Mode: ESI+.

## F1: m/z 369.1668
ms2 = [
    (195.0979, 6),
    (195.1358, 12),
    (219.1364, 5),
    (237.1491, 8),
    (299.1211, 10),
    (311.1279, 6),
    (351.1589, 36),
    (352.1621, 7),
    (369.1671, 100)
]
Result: Tentative composition C20H26NaO5+. (p = 0.68). tR 6.1 min.
Peak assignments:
  369.1671 precursor
  351.1589 C20H24NaO4+
  237.1491 C14H21O3+
  195.1358 C10H20NaO2+
  195.0979 C9H16NaO3+

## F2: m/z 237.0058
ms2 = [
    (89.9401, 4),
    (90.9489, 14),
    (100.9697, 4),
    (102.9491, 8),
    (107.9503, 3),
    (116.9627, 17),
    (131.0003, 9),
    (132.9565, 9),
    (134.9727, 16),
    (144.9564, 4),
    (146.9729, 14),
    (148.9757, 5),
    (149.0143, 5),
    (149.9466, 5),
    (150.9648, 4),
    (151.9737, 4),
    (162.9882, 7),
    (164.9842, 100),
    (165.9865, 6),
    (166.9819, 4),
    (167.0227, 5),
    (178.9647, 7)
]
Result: Likely inorganic or metal-containing ion. (p = 0.80). tR 13.5 min.

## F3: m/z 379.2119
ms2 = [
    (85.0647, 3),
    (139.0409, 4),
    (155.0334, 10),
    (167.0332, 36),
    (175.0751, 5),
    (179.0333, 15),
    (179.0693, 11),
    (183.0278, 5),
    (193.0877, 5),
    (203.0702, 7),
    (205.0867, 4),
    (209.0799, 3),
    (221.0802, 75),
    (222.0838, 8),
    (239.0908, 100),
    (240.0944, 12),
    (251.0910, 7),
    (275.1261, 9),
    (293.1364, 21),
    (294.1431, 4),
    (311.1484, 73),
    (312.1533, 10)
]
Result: Likely formula C21H30O6 ([M+H]+, ion C21H31O6+). This ion alone may not settle the call. (p = 0.82). tR 6.5 min.
Peak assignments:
  311.1484 C16H23O6+
  293.1364 C16H21O5+
  275.1261 C16H19O4+
  251.0910 C13H15O5+
  239.0908 C12H15O5+
  221.0802 C12H13O4+
  203.0702 C12H11O3+
  183.0278 C8H7O5+
  179.0693 C10H11O3+
  179.0333 C9H7O4+
  175.0751 C11H11O2+
  167.0332 C8H7O4+
  155.0334 C7H7O4+

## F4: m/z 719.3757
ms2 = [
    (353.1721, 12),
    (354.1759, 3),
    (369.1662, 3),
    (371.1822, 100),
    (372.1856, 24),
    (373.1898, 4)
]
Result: Tentative composition C40H56NaO10+. Class: Prenol lipids. (p = 0.88). tR 6.7 min.
Peak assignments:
  353.1721 C20H26NaO4+

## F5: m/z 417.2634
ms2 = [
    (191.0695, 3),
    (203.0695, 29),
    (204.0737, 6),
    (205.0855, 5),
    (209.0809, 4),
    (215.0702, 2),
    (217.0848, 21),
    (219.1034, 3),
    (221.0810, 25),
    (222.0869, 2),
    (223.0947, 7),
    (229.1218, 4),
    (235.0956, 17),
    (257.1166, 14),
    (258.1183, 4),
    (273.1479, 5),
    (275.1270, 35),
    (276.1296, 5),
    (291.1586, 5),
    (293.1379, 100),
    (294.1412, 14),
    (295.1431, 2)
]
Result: [M+H]+ of C25H36O5; best candidate, uncertain: Colupox a, CC(C)=CCC1(CC=C(C)C)C(=O)C(C(=O)C(C)C)=C2OC(C(C)(C)O)CC2=C1O. (p = 0.54). tR 7.6 min.
Chance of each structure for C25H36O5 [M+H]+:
  Colupox a, CC(C)=CCC1(CC=C(C)C)C(=O)C(C(=O)C(C)C)=C2OC(C(C)(C)O)CC2=C1O 54%
  CC(C)=CCC1=C2OC(C(C)(C)O)CC2(CC=C(C)C)C(=O)C(C(=O)C(C)C)=C1O 7%
  Colupox b, CC(C)=CCC12CC(C(C)C)OC1=C(CC1OC1(C)C)C(O)=C(C(=O)C(C)C)C2=O 3%
  not listed 36%
Peak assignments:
  293.1379 C16H21O5+
  291.1586 C17H23O4+
  275.1270 C16H19O4+
  273.1479 C17H21O3+
  257.1166 C16H17O3+
  235.0956 C13H15O4+
  229.1218 C15H17O2+
  221.0810 C12H13O4+
  217.0848 C13H13O3+
  209.0809 C11H13O4+
  205.0855 C12H13O3+
  203.0695 C12H11O3+

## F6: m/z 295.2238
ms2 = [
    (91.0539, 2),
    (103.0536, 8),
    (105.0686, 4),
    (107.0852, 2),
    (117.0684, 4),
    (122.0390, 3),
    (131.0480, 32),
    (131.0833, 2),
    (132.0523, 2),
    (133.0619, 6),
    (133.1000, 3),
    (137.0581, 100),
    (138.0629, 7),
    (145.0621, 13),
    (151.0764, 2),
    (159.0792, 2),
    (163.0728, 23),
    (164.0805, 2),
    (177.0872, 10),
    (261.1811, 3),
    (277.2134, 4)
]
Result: Tentative formulas, best first: C16H32NaO3+ (score 0.10, explains 77%). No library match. tR 5.6 min.

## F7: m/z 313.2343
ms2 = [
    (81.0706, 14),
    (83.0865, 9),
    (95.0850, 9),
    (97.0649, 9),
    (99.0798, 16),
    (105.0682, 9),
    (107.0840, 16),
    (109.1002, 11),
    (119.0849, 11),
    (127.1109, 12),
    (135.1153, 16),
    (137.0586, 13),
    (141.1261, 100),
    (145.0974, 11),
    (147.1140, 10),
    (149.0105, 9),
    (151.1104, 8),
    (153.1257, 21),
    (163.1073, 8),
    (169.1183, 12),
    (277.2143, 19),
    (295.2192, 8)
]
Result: Mass differences fit 2 H2O to 277.2143. Fragments with one fitting formula: 95.0850 C7H11+, 83.0865 C6H11+, 81.0706 C6H9+. Formula: undetermined. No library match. tR 5.6 min.

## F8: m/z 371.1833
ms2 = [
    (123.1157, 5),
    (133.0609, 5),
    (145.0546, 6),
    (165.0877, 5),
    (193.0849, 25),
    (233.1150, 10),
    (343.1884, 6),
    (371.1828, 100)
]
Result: Tentative composition C20H28NaO5+. (p = 0.80). tR 6.2 min.
Peak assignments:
  371.1828 precursor
  343.1884 C19H28NaO4+
  233.1150 C12H18NaO3+
  165.0877 C8H14NaO2+
  123.1157 C9H15+

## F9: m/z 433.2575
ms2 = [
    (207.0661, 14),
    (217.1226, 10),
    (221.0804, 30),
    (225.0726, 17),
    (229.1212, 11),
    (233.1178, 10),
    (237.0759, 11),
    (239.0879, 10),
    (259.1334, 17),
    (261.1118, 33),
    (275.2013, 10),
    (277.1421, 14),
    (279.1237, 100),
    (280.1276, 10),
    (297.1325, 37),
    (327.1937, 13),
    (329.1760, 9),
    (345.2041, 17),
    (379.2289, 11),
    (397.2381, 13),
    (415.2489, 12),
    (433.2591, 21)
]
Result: Likely formula C25H36O6 ([M+H]+, ion C25H37O6+). (p = 0.79). tR 6.1 min.
Peak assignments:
  433.2591 precursor
  415.2489 C25H35O5+
  397.2381 C25H33O4+
  379.2289 C25H31O3+
  345.2041 C21H29O4+
  329.1760 C20H25O4+
  327.1937 C21H27O3+
  297.1325 C15H21O6+
  279.1237 C15H19O5+
  277.1421 C16H21O4+
  275.2013 C18H27O2+
  261.1118 C15H17O4+
  259.1334 C16H19O3+
  237.0759 C12H13O5+
  233.1178 C14H17O3+
  229.1212 C15H17O2+
  221.0804 C12H13O4+
  217.1226 C14H17O2+
  207.0661 C11H11O4+

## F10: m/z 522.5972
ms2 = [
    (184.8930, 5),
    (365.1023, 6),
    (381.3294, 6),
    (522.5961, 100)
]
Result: Composition C36H76N+; not identified further. tR 10.3 min.

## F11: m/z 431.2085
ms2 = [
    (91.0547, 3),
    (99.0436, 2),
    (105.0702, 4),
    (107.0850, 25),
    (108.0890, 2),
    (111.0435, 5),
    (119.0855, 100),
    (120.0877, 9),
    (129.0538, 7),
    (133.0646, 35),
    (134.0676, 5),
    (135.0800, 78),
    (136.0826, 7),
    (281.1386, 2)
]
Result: Tentative composition C24H31O7+. (p = 0.66). tR 6.3 min.
Peak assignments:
  135.0800 C9H11O+
  133.0646 C9H9O+
  129.0538 C6H9O3+
  119.0855 C9H11+
  111.0435 C6H7O2+
  107.0850 C8H11+

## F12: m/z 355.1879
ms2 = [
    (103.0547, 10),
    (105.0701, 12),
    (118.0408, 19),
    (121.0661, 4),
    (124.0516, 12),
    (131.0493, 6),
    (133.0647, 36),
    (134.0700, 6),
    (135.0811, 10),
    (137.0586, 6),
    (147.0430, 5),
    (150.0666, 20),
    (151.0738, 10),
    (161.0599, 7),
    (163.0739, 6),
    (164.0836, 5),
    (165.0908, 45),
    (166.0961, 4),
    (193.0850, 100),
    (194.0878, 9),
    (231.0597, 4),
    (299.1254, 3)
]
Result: Tentative composition C22H27O4+. This spectrum alone may not be enough to confirm it. (p = 0.60). tR 6.2 min.
Peak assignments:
  193.0850 C11H13O3+
  165.0908 C10H13O2+
  161.0599 C10H9O2+
  150.0666 C9H10O2+•
  147.0430 C9H7O2+
  137.0586 C8H9O2+
  135.0811 C9H11O+
  133.0647 C9H9O+
  131.0493 C9H7O+
  124.0516 C7H8O2+•
  118.0408 C8H6O+•
  105.0701 C8H9+
  103.0547 C8H7+

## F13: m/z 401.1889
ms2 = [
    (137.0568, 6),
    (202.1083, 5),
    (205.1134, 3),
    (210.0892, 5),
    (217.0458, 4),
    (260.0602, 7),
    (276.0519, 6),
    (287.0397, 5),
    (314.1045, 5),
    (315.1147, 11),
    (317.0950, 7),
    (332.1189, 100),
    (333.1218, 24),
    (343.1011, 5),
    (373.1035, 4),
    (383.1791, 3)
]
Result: Tentative formulas, best first: C22H26FN2O4+ (score 0.89, explains 71%). If right, neutral C22H25FN2O4, [M+H]+. Under C22H26FN2O4+: fragments: 317.0950 C16H14FN2O4+, 315.1147 C17H16FN2O3+, 202.1083 C9H16NO4+, 137.0568 C3H9N2O4+. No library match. tR 5.7 min.

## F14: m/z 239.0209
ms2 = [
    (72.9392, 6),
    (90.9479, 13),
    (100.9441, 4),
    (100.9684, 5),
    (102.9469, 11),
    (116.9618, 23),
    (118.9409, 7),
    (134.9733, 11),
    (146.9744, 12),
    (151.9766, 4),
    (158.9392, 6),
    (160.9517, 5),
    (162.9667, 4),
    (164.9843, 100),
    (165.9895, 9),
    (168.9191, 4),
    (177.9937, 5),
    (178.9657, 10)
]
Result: Likely inorganic or metal-containing ion. (p = 0.80). tR 13.7 min.

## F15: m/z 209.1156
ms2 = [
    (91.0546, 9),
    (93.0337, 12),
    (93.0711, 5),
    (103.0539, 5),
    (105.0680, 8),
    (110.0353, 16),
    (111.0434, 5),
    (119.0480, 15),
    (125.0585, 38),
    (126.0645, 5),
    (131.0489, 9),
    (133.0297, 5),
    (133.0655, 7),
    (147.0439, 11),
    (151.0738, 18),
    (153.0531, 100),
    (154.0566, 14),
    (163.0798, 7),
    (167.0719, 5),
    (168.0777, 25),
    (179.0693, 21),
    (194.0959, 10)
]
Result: Composition C12H17O3+; not identified further. tR 5.8 min.

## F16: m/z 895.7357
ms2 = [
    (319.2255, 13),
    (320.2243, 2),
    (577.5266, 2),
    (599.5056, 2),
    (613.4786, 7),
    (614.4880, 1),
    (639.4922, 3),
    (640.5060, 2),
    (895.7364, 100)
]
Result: Tentative composition C55H100NaO7+. tR 12.7 min.
Peak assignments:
  895.7364 precursor
  640.5060 C39H69NaO5+•
  639.4922 C39H68NaO5+

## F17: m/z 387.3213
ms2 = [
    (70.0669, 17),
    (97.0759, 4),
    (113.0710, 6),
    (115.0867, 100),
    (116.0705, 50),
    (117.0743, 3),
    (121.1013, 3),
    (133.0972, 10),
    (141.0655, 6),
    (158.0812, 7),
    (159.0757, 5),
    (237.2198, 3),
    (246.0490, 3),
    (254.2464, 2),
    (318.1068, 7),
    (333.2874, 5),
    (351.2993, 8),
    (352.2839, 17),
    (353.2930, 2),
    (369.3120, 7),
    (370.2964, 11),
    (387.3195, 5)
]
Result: Tentatively 3-hydroxyhexadecanoyl ornithine, CCCCCCCCCCCCCC(O)CC(=O)NC(CCCN)C(=O)O or a related isomer (C21H42N2O4, [M+H]+). Class: Carboxylic acids and derivatives. (p = 0.59). tR 6.2 min.
Chance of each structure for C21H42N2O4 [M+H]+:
  3-hydroxyhexadecanoyl ornithine, CCCCCCCCCCCCCC(O)CC(=O)NC(CCCN)C(=O)O 59%
  not listed 41%
Peak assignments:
  387.3195 precursor
  370.2964 C21H40NO4+
  369.3120 C21H41N2O3+
  352.2839 C21H38NO3+
  351.2993 C21H39N2O2+
  159.0757 C6H11N2O3+
  158.0812 C7H12NO3+
  141.0655 C6H9N2O2+
  133.0972 C5H13N2O2+
  116.0705 C5H10NO2+
  115.0867 C5H11N2O+
  113.0710 C5H9N2O+
  97.0759 C5H9N2+

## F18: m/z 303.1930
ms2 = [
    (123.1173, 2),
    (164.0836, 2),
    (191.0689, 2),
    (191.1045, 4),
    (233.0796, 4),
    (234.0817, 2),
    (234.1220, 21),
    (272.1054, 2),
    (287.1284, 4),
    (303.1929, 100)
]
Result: Likely formula C17H28O3 ([M+Na]+, ion C17H28NaO3+). (p = 0.82). tR 6.2 min.
Peak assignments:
  303.1929 precursor
  191.1045 C10H16NaO2+
  191.0689 C9H12NaO3+
  123.1173 C9H15+

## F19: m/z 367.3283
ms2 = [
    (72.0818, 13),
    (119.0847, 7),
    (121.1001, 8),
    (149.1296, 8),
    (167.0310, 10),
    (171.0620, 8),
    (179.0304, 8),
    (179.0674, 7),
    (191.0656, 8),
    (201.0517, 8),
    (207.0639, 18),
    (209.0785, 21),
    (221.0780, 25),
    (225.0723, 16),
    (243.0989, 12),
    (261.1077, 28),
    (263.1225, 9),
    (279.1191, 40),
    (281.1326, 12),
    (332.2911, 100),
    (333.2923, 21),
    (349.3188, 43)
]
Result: Mass differences fit H2O to 349.3188, H2O + NH3 to 332.2911. Fragments with one fitting formula: 72.0818 C4H10N+. Formula: undetermined. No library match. tR 5.6 min.

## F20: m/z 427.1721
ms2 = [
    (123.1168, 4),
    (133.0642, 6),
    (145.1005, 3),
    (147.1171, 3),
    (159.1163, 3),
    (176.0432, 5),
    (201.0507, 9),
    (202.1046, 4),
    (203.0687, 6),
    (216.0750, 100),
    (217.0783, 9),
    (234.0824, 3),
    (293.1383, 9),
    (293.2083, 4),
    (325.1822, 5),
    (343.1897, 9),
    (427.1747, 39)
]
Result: Likely formula C22H28O7 ([M+Na]+, ion C22H28NaO7+). (p = 0.82). tR 6.1 min.
Chance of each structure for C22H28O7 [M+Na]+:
  C=CCc1cc(OC)c(OC(C)C(O)c2cc(OC)c(O)c(OC)c2)c(OC)c1 17%
  C=CCc1cc(OC)c(OC(C)C(O)c2cc(O)c(OC)c(OC)c2)c(OC)c1 12%
  not listed 71%
Peak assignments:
  427.1747 precursor
  325.1822 C21H25O3+
  293.1383 C16H21O5+
  216.0750 C11H13NaO3+•
  203.0687 C10H12NaO3+
  133.0642 C9H9O+

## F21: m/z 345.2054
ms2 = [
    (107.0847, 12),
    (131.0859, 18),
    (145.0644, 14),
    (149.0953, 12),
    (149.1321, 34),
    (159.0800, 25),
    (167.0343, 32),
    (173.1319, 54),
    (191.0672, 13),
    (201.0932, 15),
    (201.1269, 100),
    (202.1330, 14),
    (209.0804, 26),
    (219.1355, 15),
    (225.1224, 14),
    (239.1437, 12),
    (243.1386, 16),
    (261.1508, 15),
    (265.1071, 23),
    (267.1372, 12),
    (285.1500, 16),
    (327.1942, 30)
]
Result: Likely formula C21H28O4 ([M+H]+, ion C21H29O4+). (p = 0.78). tR 7.0 min.
Peak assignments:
  327.1942 C21H27O3+
  285.1500 C18H21O3+
  267.1372 C18H19O2+
  243.1386 C16H19O2+
  239.1437 C17H19O+
  209.0804 C11H13O4+
  201.1269 C14H17O+
  173.1319 C13H17+
  167.0343 C8H7O4+
  159.0800 C11H11O+
  149.1321 C11H17+
  149.0953 C10H13O+
  145.0644 C10H9O+
  131.0859 C10H11+
  107.0847 C8H11+

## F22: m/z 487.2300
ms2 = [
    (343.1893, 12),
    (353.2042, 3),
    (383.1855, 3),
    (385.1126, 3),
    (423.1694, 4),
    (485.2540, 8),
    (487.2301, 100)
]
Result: Tentative composition C25H36NaO8+. tR 6.8 min.

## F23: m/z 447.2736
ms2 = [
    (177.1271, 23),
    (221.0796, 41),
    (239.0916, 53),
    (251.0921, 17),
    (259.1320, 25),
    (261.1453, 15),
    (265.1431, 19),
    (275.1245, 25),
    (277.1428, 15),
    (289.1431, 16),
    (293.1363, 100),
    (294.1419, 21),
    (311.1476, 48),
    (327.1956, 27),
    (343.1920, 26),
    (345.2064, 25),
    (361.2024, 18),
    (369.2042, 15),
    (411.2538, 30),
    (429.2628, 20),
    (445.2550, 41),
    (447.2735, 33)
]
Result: Likely formula C26H38O6 ([M+H]+, ion C26H39O6+). (p = 0.84). tR 6.4 min.
Peak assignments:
  447.2735 precursor
  429.2628 C26H37O5+
  411.2538 C26H35O4+
  369.2042 C23H29O4+
  361.2024 C21H29O5+
  345.2064 C21H29O4+
  343.1920 C21H27O4+
  327.1956 C21H27O3+
  311.1476 C16H23O6+
  293.1363 C16H21O5+
  289.1431 C17H21O4+
  277.1428 C16H21O4+
  265.1431 C15H21O4+
  259.1320 C16H19O3+
  251.0921 C13H15O5+
  239.0916 C12H15O5+
  221.0796 C12H13O4+
  177.1271 C12H17O+

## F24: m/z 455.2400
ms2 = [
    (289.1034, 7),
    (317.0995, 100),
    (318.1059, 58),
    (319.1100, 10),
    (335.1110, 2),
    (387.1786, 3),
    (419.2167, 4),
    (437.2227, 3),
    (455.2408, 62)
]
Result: Tentative composition C25H36NaO6+. (p = 0.59). tR 6.1 min.
Peak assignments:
  455.2408 precursor
  318.1059 C15H19NaO6+•
  317.0995 C15H18NaO6+
  289.1034 C14H18NaO5+

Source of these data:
Source given for the study: food fermentation metagenome
Mass spectrometer: maXis
Preparation in this study: Standard ethanol extraction; C18 reversed-phase UHPLC; Bruker maXis Impact QTOF, positive mode data-dependent MS/MS.
Material: pumpkin beer home brew AS sample
Method: C18 UHPLC, positive mode, maXis Impact
Beverage type: grain/grass
Extract: ethanol
Study: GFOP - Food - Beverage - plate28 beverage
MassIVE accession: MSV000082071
